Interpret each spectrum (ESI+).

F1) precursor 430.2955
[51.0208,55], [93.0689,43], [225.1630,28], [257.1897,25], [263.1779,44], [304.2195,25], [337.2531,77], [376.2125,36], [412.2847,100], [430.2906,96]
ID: Ion formula probably C26H40NO4+. A better scan would help confirm this. Eluted at 5.0 min.

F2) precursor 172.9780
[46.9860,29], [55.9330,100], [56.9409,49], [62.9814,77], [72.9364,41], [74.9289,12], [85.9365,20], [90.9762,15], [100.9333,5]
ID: Reads as inorganic or metal-containing ion. Confidence 0.80. Eluted at 4.9 min.

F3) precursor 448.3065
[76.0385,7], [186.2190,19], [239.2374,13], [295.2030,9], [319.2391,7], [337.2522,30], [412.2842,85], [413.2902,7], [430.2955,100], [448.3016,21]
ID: Ion formula C26H42NO5+; adduct and structure open. A better scan would help confirm this. Eluted at 5.0 min.

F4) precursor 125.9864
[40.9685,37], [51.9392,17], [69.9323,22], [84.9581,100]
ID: Reads as inorganic or metal-containing ion. Confidence 0.65. Eluted at 4.9 min.

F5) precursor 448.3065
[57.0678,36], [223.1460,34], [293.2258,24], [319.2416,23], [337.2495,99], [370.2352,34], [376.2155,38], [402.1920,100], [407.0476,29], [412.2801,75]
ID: Ion formula probably C26H42NO5+. Eluted at 5.0 min.

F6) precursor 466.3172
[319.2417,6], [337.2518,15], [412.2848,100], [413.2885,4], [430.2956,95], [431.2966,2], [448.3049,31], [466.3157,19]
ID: Ion formula C26H44NO6+; adduct and structure open. A better scan would help confirm this. Eluted at 5.0 min.

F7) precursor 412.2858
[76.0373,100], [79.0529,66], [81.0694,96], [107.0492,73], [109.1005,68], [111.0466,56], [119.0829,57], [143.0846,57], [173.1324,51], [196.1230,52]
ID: Ion formula probably C26H38NO3+. A better scan would help confirm this. Confidence 0.90. Eluted at 5.0 min.
Peaks:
- 79.0529: C6H7+
- 81.0694: C6H9+
- 107.0492: C7H7O+
- 109.1005: C8H13+
- 143.0846: C11H11+
- 173.1324: C13H17+
- 196.1230: C15H16+•

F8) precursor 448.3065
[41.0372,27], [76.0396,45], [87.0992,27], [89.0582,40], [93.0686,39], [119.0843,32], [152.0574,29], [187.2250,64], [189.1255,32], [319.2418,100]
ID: Ion formula probably C26H42NO5+. Confidence 0.80. Eluted at 5.0 min.
Peaks:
- 76.0396: C2H6NO2+
- 93.0686: C7H9+
- 119.0843: C9H11+
- 189.1255: C13H17O+
- 319.2418: C24H31+

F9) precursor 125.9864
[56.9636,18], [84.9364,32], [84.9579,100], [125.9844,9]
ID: Reads as inorganic or metal-containing ion. Confidence 0.80. Eluted at 5.0 min.

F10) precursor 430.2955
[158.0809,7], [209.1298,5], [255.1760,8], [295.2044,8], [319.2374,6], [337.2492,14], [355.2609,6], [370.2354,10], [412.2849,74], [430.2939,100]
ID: Ion formula probably C26H40NO4+. This ion alone may not settle the call. Eluted at 5.0 min.

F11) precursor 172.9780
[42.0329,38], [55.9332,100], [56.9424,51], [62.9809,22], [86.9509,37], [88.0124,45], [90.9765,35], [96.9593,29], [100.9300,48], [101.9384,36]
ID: Reads as inorganic or metal-containing ion. Confidence 0.80. Eluted at 4.9 min.

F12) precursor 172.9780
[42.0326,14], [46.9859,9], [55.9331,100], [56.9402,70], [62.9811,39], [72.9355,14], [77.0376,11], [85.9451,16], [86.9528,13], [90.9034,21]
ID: Reads as inorganic or metal-containing ion. Confidence 0.80. Eluted at 4.9 min.

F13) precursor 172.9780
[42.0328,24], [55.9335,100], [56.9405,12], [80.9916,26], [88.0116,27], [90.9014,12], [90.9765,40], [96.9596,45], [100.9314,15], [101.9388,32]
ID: Reads as inorganic or metal-containing ion. Confidence 0.80. Eluted at 4.9 min.

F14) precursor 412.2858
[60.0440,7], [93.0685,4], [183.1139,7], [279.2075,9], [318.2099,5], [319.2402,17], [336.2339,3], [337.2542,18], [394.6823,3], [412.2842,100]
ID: Ion formula probably C26H38NO3+. Possibly formed in the source. Eluted at 5.0 min.

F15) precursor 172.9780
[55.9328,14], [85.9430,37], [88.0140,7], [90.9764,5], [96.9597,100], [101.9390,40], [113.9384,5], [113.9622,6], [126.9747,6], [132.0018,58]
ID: Reads as inorganic or metal-containing ion. Confidence 0.80. Eluted at 4.9 min.

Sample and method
Species: Aspergillus christenseniae
Mass spectrometer: 6545 Q-TOF LC/MS
Run details: setting: agar plate screening; strain: IBT 22043; medium: malt extract autolysate agar
Title: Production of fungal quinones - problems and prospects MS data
